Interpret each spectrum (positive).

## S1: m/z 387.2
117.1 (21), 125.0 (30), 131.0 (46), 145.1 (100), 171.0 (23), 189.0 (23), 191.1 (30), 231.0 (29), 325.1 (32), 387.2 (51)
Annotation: Tentative composition C20H28NaO6+. Another ion of the same compound would help confirm this. RT = 185 s

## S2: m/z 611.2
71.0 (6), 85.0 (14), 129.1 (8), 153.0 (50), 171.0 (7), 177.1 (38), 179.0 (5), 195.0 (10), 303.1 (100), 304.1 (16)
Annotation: [M+H]+ of C28H34O15; a weak lead is Hesperidin, COc1ccc(C2CC(=O)c3c(O)cc(OC4OC(COC5OC(C)C(O)C(O)C5O)C(O)C(O)C4O)cc3O2)cc1O or something close to it. Class: Flavonoids. RT = 143 s.
Structure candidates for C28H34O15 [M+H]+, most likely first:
  Hesperidin, COc1ccc(C2CC(=O)c3c(O)cc(OC4OC(COC5OC(C)C(O)C(O)C5O)C(O)C(O)C4O)cc3O2)cc1O (0.51)
  Neohesperidin, COc1ccc(C2CC(=O)c3c(O)cc(OC4OC(CO)C(O)C(O)C4OC4OC(C)C(O)C(O)C4O)cc3O2)cc1O (0.15)
  not listed (0.34)

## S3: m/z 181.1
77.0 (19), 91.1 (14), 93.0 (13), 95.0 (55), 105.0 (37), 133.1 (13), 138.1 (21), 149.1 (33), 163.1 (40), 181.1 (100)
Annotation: Tentative composition C10H13O3+. RT = 178 s

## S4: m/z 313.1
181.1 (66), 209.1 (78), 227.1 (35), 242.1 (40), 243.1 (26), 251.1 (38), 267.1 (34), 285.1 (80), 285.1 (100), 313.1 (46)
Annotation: Tentative composition C19H21O4+. RT = 205 s

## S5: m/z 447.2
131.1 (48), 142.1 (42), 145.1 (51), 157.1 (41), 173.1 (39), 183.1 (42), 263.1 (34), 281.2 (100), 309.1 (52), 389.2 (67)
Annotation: Tentative composition C24H31O8+. RT = 198 s.
Structure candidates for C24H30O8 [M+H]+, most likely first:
  Gnaphalidin, CC(=O)OCC12C(=O)CC(C)C3(CC(c4ccoc4)OC3OC(C)=O)C1CCCC21CO1 (0.10)
  CC(=O)OCC12C(C=O)CCCC1C1(CC(c3ccoc3)OC1=O)C(C)CC2OC(C)=O (0.05)
  not listed (0.85)

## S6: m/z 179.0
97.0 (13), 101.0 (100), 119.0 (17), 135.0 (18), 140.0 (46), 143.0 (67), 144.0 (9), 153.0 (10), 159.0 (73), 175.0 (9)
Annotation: Reads as calcium adduct ion (CaC3H11N2O2S+). RT = 80 s

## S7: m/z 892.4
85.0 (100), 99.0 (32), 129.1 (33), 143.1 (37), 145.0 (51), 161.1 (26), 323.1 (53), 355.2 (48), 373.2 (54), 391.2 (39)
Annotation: [M+NH4]+ of C42H66O19; a weak lead is COC1C(O)C(OC2CCC3(C)C(CCC4C3CCC35COC6(COC(=O)C6)C3CCC45O)C2)OC(C)C1OC1OC(CO)C(OC2OC(CO)C(O)C(O)C2O)C(O)C1O or something close to it. RT = 148 s.
Structure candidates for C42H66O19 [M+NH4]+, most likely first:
  Thevetin C, COC1C(O)C(OC2CCC3(C)C(CCC4C3CCC35COC6(COC(=O)C6)C3CCC45O)C2)OC(C)C1OC1OC(COC2OC(CO)C(O)C(O)C2O)C(O)C(O)C1O (0.22)
  COC1C(O)C(OC2CCC3(C)C(CCC4C3CCC35COC6(COC(=O)C6)C3CCC45O)C2)OC(C)C1OC1OC(CO)C(OC2OC(CO)C(O)C(O)C2O)C(O)C1O (0.06)
  COC1C(O)C(OC2CCC3(C)C(CCC45CCC6C7(COC(=O)C7)OC4(O)C6(C)CCC35)C2)OC(C)C1OC1OC(CO)C(OC2OC(CO)C(O)C(O)C2O)C(O)C1O (0.04)
  not listed (0.68)

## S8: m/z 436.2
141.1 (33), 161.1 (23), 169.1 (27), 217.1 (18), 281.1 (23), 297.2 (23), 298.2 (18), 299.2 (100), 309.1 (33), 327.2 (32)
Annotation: Tentative composition C23H34NO7+. RT = 209 s

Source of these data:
MS platform: Maxis II HD Bruker q-TOF
Study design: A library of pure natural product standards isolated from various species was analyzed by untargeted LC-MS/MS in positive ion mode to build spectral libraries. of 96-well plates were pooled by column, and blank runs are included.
Run type: standard
Project: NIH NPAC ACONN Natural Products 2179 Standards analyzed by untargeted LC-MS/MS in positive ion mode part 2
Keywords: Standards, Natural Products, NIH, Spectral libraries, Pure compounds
